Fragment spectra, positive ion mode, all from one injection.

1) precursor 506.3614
strong	104.1068 [C5H14NO+] 124.9997 [C2H6O4P+] 181.0262 [C5H10O5P+] 184.0725 [C5H15NO4P+] 240.0978 [C8H19NO5P+] 503.3536 504.3593 506.3603 [precursor]
weak	86.0968 [C5H12N+] 185.0732
ID: Tentatively the lipid LPC O-18:2 (C26H52NO6P, [M+H]+). tR 7.5 min.

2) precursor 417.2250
strong	151.0749 [C9H11O2+] 177.0903 [C11H13O2+] 417.2248 [precursor]
weak	152.0784 178.0936 191.1061 [C12H15O2+] 275.2000 [C18H27O2+] 297.1814 [C18H26NaO2+] 357.2034 [C20H30NaO4+ loss of C2H4O2] 415.3014
ID: [M+Na]+ of C22H34O6; probably CCCCCC(CC(CCc1ccc(OC)c(OC)c1)OC(C)=O)OC(C)=O or a near isomer. Likely class: Fatty Acyls. tR 7.5 min.
Ranked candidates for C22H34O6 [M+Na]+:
  CCCCCC(CC(CCc1ccc(OC)c(OC)c1)OC(C)=O)OC(C)=O 0.73
  something else 0.27

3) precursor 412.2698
strong	151.0749 [C9H11O2+] 177.0906 [C11H13O2+]
weak	152.0786 178.0942 191.1067 [C12H15O2+] 275.2002 [C18H27O2+]
ID: [M+NH4]+ of C22H34O6; probably CCCCCC(CC(CCc1ccc(OC)c(OC)c1)OC(C)=O)OC(C)=O or a near isomer. Likely class: Fatty Acyls. tR 7.5 min.
Ranked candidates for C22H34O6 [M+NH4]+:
  CCCCCC(CC(CCc1ccc(OC)c(OC)c1)OC(C)=O)OC(C)=O 0.76
  something else 0.24

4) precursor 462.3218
strong	137.0591 [C8H9O2+] 238.2520 [C16H32N+] 284.2579 [C17H34NO2+] 416.3153 [C26H42NO3+ loss of CH2O2] 462.3220 [precursor]
weak	138.0627 172.1336 [C9H18NO2+] 280.2626 [C18H34NO+] 308.1863 [C17H26NO4+] 326.2699 [C19H36NO3+]
ID: Ion C27H44NO5+, likely [M+H]+ of C27H43NO5; structure open. tR 8.0 min.

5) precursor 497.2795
strong	441.2173 [C24H35NaO4P+ loss of C4H8] 497.2791 [precursor]
weak	137.0572 309.1172 385.1560 442.2183 495.3018 495.3458
ID: Tentatively bis(2,4-ditert-butylphenyl) hydrogen phosphate, CC(C)(C)c1ccc(OP(=O)(O)Oc2ccc(C(C)(C)C)cc2C(C)(C)C)c(C(C)(C)C)c1 (C28H43O4P, [M+Na]+). Likely class: Organic phosphoric acids and derivatives. This ion alone may not settle the call. tR 8.2 min.

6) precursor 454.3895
strong	85.0287 [C4H5O2+] 454.3880 [precursor]
weak	135.1199 144.1036 155.0844 [C12H11+] 452.3305
ID: Tentative composition C27H52NO4+. Likely class: Fatty Acyls. tR 8.3 min.

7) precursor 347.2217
strong	137.0593 [C8H9O2+] 145.0279 [C9H5O2+] 177.0541 [C10H9O3+] 347.2215 [precursor]
weak	95.0847 [C7H11+] 117.0331 [C8H5O+] 146.0334 178.0575 197.1538 [C12H21O2+ (*C(O)=CC(=O)CCCCCCCCC)] 329.2109 [C21H29O3+ loss of H2O]
ID: [M+H]+ of C21H30O4, probably CCCCCCCCCC(=O)C=C(O)C=Cc1ccc(O)c(OC)c1. tR 8.6 min.
Ranked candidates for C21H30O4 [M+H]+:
  CCCCCCCCCC(=O)C=C(O)C=Cc1ccc(O)c(OC)c1 0.75
  something else 0.25

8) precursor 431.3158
strong	137.0590 [C8H9O2+] 163.0750 [C10H11O2+]
weak	131.0486 [C9H7O+] 138.0621 145.0625 164.0778 177.0905 [C11H13O2+] 261.1841 [C17H25O2+]
ID: Ion C27H43O4+, likely [M+H]+ of C27H42O4; structure open. tR 9.1 min.
Ranked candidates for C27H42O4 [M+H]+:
  CCCCCC1CC(CCc2ccc(O)c(OC)c2)OC(C=C(C)CCC=C(C)C)O1 0.49
  something else 0.51

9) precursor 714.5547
strong	262.2529 [C18H32N+] 263.2569 516.4752 [C34H62NO2+]
weak	250.2513 [C17H32N+] 280.2615 [C18H34NO+] 451.3450 504.4764 [C33H62NO2+] 534.4803 [C38H62O+•] 573.4888 [C37H65O4+] 575.5054 [C37H67O4+]
ID: Tentatively the lipid HexCer 34:2;O3 (C40H75NO9, [M+H]+). tR 10.0 min.

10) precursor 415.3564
strong	151.0737 [C9H11O2+] 177.0893 [C11H13O2+] 191.1055 [C12H15O2+]
weak	149.0231 149.0927 152.0766 173.0939 205.1254
ID: Tentative composition C28H47O2+. Likely class: Prenol lipids. tR 10.3 min.
Ranked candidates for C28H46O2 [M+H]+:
  CC(C)=CCCC(C)CCCC(C)CCCC1(C)CCc2cc(O)c(C)c(C)c2O1 0.28
  CC(C)=CCCC(C)CCCC(C)CCCC1(C)CCc2c(C)c(O)cc(C)c2O1 0.13
  something else 0.59

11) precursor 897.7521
strong	897.7524 [precursor]
weak	321.2394 577.5106 [C35H70NaO4+] 599.5023 601.5146 603.5361 [C39H71O4+] 605.5403 615.4951 642.5132 [C39H71NaO5+•] 895.7403
ID: Tentative composition C55H102NaO7+. tR 10.4 min.
Ranked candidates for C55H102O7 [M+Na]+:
  CCCCCC=CCC=CCCCCCCCC(=O)OC(CO)COC(=O)CCCCCCCC(CCCCCCCCC)OC(=O)CCCCCCCCCCCCCCC 0.16
  CCCCCC=CCC=CCCCCCCCC(=O)OC(CO)COC(=O)CCCCCC(CCCCCCCCCCC)OC(=O)CCCCCCCCCCCCCCC 0.06
  CCCCCC=CCC=CCCCCCCCC(=O)OCC(CO)OC(=O)CCCCCCCC(CCCCCCCCC)OC(=O)CCCCCCCCCCCCCCC 0.06
  CCCCCC=CCC=CCCCCCCCC(=O)OCC(CO)OC(=O)CCCCCC(CCCCCCCCCCC)OC(=O)CCCCCCCCCCCCCCC 0.06
  CCCCCC=CCC=CCCCCCCCC(=O)OC(CO)COC(=O)CCCC(CCCCCCCCCCCCC)OC(=O)CCCCCCCCCCCCCCC 0.06
  something else 0.60

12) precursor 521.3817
strong	411.3429 521.3808 [precursor]
weak	155.1448 183.1753 271.1879 299.2205 [C17H31O4+] 327.2453 355.2872 433.3250 [C25H46NaO4+ loss of C4H8O2]
ID: Tentative composition C29H54NaO6+. tR 10.8 min.

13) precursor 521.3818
strong	411.3462 [C25H47O4+] 521.3838 [precursor]
weak	190.9025 262.2534 271.1888
ID: Ion C29H54NaO6+, likely [M+Na]+ of C29H54O6; structure open. Likely class: Glycerolipids. A better scan would help confirm this. tR 10.8 min.

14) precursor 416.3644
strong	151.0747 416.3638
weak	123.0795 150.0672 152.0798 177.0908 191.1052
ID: Candidate ion formulas, none certain: C24H51NO2P+ (score 0.09, explains 69%). tR 10.9 min.

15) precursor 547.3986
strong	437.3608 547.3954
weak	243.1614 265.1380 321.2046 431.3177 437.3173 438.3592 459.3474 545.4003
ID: Tentative composition C31H56NaO6+. tR 10.9 min.

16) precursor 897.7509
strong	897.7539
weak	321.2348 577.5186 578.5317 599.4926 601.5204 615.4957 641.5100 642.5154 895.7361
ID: Tentative composition C55H102NaO7+. A better scan would help confirm this. tR 11.0 min.

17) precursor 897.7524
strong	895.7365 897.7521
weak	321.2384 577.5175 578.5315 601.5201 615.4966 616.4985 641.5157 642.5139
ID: Tentative composition C55H102NaO7+. tR 11.1 min.

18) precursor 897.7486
strong	897.7516 [precursor]
weak	321.2387 [C18H34NaO3+] 577.5215 599.5067 601.5182 615.4979 616.5073 [C39H68O5+•] 641.5073 [C39H70NaO5+] 642.5128 [C39H71NaO5+•] 895.7335
ID: Composition C55H102NaO7+; not identified further. Likely class: Glycerolipids. tR 11.1 min.

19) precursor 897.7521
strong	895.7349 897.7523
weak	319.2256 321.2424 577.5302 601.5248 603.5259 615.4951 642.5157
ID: Tentative composition C55H102NaO7+. tR 11.1 min.

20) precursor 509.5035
strong	254.2469 [C16H32NO+] 282.2794 [C18H36NO+] 299.3069
weak	226.2161 [C14H28NO+] 253.2644 [C16H33N2+] 255.2489 271.2748 [C16H35N2O+] 281.2963 283.2827 310.3112 [C20H40NO+]
ID: Tentatively N-[2-(tetradecanoylamino)ethyl]hexadecanamide, CCCCCCCCCCCCCCCC(=O)NCCNC(=O)CCCCCCCCCCCCC or a related isomer (C32H64N2O2, [M+H]+). Likely class: Fatty Acyls. tR 11.2 min.
Ranked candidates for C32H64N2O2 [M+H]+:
  N-[2-(tetradecanoylamino)ethyl]hexadecanamide, CCCCCCCCCCCCCCCC(=O)NCCNC(=O)CCCCCCCCCCCCC 0.50
  something else 0.50

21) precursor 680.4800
strong	439.2045 [C26H32O4P+] 495.2654 [C30H40O4P+] 496.2706 551.3257 [C34H48O4P+] 552.3288 607.3867 [C38H56O4P+ loss of C4H11N] 608.3954 [C38H57O4P+•] 663.4532 [C42H64O4P+ loss of NH3] 664.4600 [C42H65O4P+•]
weak	609.3921
ID: [M+NH4]+ of C42H63O4P, probably Tris(2,4-di-tert-butylphenyl)phosphate, CC(C)(C)c1ccc(OP(=O)(Oc2ccc(C(C)(C)C)cc2C(C)(C)C)Oc2ccc(C(C)(C)C)cc2C(C)(C)C)c(C(C)(C)C)c1. Likely class: Organic phosphoric acids and derivatives. tR 11.8 min.
Ranked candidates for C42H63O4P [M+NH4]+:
  Tris(2,4-di-tert-butylphenyl)phosphate, CC(C)(C)c1ccc(OP(=O)(Oc2ccc(C(C)(C)C)cc2C(C)(C)C)Oc2ccc(C(C)(C)C)cc2C(C)(C)C)c(C(C)(C)C)c1 0.80
  something else 0.20

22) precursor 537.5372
strong	282.2786 [C18H36NO+] 299.3053 [C18H39N2O+]
weak	281.2916 283.2830 300.3082
ID: Tentatively N-[2-(hexadecanoylamino)ethyl]hexadecanamide, CCCCCCCCCCCCCCCC(=O)NCCNC(=O)CCCCCCCCCCCCCCC or a related isomer (C34H68N2O2, [M+H]+). Likely class: Fatty Acyls. tR 11.9 min.
Ranked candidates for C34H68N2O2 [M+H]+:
  N-[2-(hexadecanoylamino)ethyl]hexadecanamide, CCCCCCCCCCCCCCCC(=O)NCCNC(=O)CCCCCCCCCCCCCCC 0.68
  something else 0.32

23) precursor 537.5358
strong	282.2793 [C18H36NO+] 283.2817 299.3057 [C18H39N2O+]
weak	281.2948 [C18H37N2+] 300.3084
ID: Tentatively N-[2-(hexadecanoylamino)ethyl]hexadecanamide, CCCCCCCCCCCCCCCC(=O)NCCNC(=O)CCCCCCCCCCCCCCC or a related isomer (C34H68N2O2, [M+H]+). Likely class: Fatty Acyls. tR 12.0 min.
Ranked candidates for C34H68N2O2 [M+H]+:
  N-[2-(hexadecanoylamino)ethyl]hexadecanamide, CCCCCCCCCCCCCCCC(=O)NCCNC(=O)CCCCCCCCCCCCCCC 0.68
  something else 0.32

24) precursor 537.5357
strong	282.2790 [C18H36NO+]
weak	281.2945 [C18H37N2+] 283.2823 299.3056 [C18H39N2O+]
ID: Tentatively N-[2-(hexadecanoylamino)ethyl]hexadecanamide, CCCCCCCCCCCCCCCC(=O)NCCNC(=O)CCCCCCCCCCCCCCC or a related isomer (C34H68N2O2, [M+H]+). Likely class: Fatty Acyls. tR 12.0 min.
Ranked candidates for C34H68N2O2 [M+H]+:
  N-[2-(hexadecanoylamino)ethyl]hexadecanamide, CCCCCCCCCCCCCCCC(=O)NCCNC(=O)CCCCCCCCCCCCCCC 0.68
  something else 0.32

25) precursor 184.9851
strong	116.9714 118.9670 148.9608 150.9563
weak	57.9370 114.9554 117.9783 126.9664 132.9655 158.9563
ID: Reads as inorganic or metal-containing ion. tR 13.2 min.

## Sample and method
Acquired on: maXis
Method: C18 reverse phase UHPLC, maXis Impact HD, ESI positive, LC-MS/MS
Run type: blank
Data set: GFOP - Food - Italy - Italy plate1
Tags: food, Italy
